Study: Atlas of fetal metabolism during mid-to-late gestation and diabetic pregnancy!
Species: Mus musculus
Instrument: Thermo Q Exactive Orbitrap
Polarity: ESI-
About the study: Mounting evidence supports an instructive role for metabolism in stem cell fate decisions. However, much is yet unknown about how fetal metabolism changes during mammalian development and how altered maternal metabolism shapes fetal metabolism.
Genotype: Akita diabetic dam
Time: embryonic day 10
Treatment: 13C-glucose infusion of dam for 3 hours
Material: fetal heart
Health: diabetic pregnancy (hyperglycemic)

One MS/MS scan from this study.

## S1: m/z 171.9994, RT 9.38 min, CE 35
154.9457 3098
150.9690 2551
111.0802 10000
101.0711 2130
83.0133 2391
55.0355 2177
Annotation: Reads as inorganic or metal-containing ion. This scan alone may not settle the call.
